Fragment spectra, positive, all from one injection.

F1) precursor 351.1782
m/z 121.062 intensité 83
m/z 123.042 intensité 242
m/z 179.071 intensité 166
m/z 179.103 intensité 95 [C9H16NaO2+]
m/z 181.082 intensité 114
m/z 193.085 intensité 99
m/z 195.098 intensité 103
m/z 209.080 intensité 91
m/z 223.094 intensité 239
m/z 235.094 intensité 714 [C11H16NaO4+]
m/z 235.127 intensité 68
m/z 236.100 intensité 97
m/z 237.110 intensité 167
m/z 251.123 intensité 68
m/z 279.119 intensité 70 [C13H20NaO5+]
m/z 291.119 intensité 86 [C14H20NaO5+]
m/z 291.159 intensité 149
m/z 293.137 intensité 1000
m/z 294.138 intensité 195
m/z 349.164 intensité 151
m/z 349.196 intensité 189
m/z 351.178 intensité 490 [precursor]
Identity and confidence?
Ion C17H28NaO6+, likely [M+Na]+ of C17H28O6; structure open. Confidence 0.84. Retention 710 s.

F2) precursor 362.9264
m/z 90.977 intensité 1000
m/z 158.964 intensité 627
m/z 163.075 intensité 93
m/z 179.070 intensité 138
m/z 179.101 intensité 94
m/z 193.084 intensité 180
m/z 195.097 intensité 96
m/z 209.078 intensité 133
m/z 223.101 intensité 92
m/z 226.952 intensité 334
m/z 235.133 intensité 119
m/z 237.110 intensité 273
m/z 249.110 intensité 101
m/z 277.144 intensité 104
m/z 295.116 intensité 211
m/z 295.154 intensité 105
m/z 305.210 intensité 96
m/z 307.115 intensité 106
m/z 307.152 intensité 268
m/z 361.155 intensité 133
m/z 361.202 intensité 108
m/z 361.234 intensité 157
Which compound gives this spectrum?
Reads as inorganic or metal-containing ion. A better scan would help confirm this. Confidence 0.77. Retention 712 s.

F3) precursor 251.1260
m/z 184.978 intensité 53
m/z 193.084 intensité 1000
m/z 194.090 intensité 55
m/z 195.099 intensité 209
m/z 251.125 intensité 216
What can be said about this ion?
Ion C12H20NaO4+, likely [M+Na]+ of C12H20O4; structure open. Confidence 0.73. Retention 714 s.

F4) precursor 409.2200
m/z 123.041 intensité 418
m/z 137.058 intensité 235
m/z 177.088 intensité 164
m/z 179.068 intensité 651
m/z 179.103 intensité 247
m/z 181.084 intensité 429
m/z 193.085 intensité 166
m/z 195.100 intensité 495
m/z 205.084 intensité 180 [C10H14NaO3+]
m/z 209.080 intensité 236
m/z 223.094 intensité 345
m/z 237.110 intensité 1000
m/z 251.127 intensité 245
m/z 277.143 intensité 210 [C14H22NaO4+]
m/z 291.157 intensité 189 [C15H24NaO4+]
m/z 295.151 intensité 164
m/z 349.159 intensité 225
m/z 349.199 intensité 166 [C18H30NaO5+]
m/z 351.181 intensité 408
m/z 407.204 intensité 272
m/z 407.238 intensité 191
m/z 409.218 intensité 504 [precursor]
Which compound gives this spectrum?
Tentative composition C20H34NaO7+. The call may need more than this one scan. Confidence 0.70. Retention 716 s.

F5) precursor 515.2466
m/z 123.042 intensité 1000
m/z 137.058 intensité 413
m/z 165.053 intensité 245
m/z 175.034 intensité 221
m/z 177.089 intensité 172
m/z 179.068 intensité 338
m/z 181.084 intensité 612
m/z 193.086 intensité 214
m/z 195.099 intensité 393
m/z 197.080 intensité 438
m/z 209.077 intensité 260
m/z 211.095 intensité 228 [C7H11N6O2+]
m/z 223.091 intensité 165
m/z 237.109 intensité 678
m/z 251.125 intensité 318
m/z 255.120 intensité 226
m/z 267.121 intensité 281
m/z 269.134 intensité 208
m/z 311.148 intensité 215
m/z 325.161 intensité 211
m/z 383.205 intensité 162 [C16H27N6O5+]
m/z 513.269 intensité 246
Which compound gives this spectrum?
Tentative composition C21H35N6O9+. The call may need more than this one scan. Confidence 0.54. Retention 719 s.

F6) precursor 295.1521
m/z 90.977 intensité 304
m/z 123.042 intensité 177
m/z 137.058 intensité 48
m/z 158.964 intensité 80
m/z 168.983 intensité 31
m/z 179.068 intensité 853
m/z 180.072 intensité 59
m/z 181.082 intensité 37
m/z 195.100 intensité 185
m/z 209.077 intensité 32
m/z 221.115 intensité 25
m/z 223.096 intensité 43
m/z 233.112 intensité 31
m/z 235.095 intensité 180 [C11H16NaO4+]
m/z 235.130 intensité 115
m/z 236.092 intensité 31
m/z 237.110 intensité 1000
m/z 238.112 intensité 62
m/z 254.283 intensité 27
m/z 293.135 intensité 112
m/z 293.170 intensité 38
m/z 295.150 intensité 108
What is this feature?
Tentative composition C14H24NaO5+. Confidence 0.80. Retention 723 s.
Chance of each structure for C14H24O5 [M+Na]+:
1,2-bis[(4S)-2,2-dimethyl-1,3-dioxolan-4-yl]but-3-en-2-ol, C=CC(O)(CC1COC(C)(C)O1)C1COC(C)(C)O1: 0.16
other: 0.84

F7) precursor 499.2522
m/z 90.977 intensité 307
m/z 123.041 intensité 686
m/z 137.056 intensité 301
m/z 158.965 intensité 825
m/z 179.068 intensité 318
m/z 181.084 intensité 774
m/z 183.063 intensité 228
m/z 195.099 intensité 447
m/z 197.078 intensité 217
m/z 223.095 intensité 225
m/z 226.951 intensité 398
m/z 235.130 intensité 242
m/z 237.110 intensité 1000
m/z 251.122 intensité 219
m/z 253.106 intensité 224 [C11H18NaO5+]
m/z 255.120 intensité 289
m/z 293.171 intensité 234
m/z 295.152 intensité 375
m/z 311.148 intensité 206
m/z 325.164 intensité 219
m/z 497.265 intensité 221
m/z 499.252 intensité 217 [precursor]
What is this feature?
Tentative composition C23H40NaO10+. A better scan would help confirm this. Confidence 0.73. Retention 724 s.

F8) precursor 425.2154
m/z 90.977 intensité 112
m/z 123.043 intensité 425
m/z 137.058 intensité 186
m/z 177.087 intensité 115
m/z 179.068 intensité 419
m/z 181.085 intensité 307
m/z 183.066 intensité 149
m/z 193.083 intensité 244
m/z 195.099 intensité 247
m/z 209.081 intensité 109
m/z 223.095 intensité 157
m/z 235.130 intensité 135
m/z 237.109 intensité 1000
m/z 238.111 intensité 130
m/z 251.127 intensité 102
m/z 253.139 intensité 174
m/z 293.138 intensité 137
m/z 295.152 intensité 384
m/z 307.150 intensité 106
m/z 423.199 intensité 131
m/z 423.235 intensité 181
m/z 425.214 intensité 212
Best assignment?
Ion C20H34NaO8+, likely [M+Na]+ of C20H34O8; structure open. Confidence 0.90. Retention 727 s.

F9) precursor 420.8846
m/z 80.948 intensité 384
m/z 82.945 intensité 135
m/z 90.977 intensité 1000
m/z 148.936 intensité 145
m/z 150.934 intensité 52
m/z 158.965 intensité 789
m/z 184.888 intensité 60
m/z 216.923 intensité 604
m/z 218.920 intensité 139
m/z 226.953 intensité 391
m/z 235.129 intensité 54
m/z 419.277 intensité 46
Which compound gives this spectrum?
Reads as inorganic or metal-containing ion. Confidence 0.80. Retention 731 s.

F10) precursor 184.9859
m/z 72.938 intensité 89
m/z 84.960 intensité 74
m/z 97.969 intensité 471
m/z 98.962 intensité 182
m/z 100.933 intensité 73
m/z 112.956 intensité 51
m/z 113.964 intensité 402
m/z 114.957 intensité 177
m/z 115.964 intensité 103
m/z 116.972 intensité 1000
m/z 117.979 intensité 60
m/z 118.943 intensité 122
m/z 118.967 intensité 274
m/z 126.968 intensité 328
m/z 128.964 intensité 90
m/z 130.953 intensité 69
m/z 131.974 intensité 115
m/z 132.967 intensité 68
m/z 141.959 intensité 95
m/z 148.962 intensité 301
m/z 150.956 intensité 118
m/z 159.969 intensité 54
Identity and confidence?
Reads as inorganic or metal-containing ion. Confidence 0.80. Retention 735 s.

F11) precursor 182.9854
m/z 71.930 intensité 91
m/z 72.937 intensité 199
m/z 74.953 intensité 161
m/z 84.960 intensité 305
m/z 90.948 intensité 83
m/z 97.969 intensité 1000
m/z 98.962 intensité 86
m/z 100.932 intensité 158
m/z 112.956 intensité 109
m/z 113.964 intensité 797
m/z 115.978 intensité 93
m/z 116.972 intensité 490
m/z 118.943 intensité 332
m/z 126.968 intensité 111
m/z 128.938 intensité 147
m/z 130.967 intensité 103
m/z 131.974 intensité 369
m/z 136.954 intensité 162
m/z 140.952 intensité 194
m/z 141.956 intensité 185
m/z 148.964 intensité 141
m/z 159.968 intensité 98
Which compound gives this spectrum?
Reads as inorganic or metal-containing ion. Confidence 0.80. Retention 739 s.

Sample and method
Organism: Rhinoceros unicornis
MS platform: maXis
Study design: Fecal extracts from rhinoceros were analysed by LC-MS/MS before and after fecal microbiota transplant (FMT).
Material: feces
Method: maXis C18 UHPLC positive
Extract: methanol
Project: SD Zoo - Rhino FMT - Maxis
Keywords: Rhino, fecal
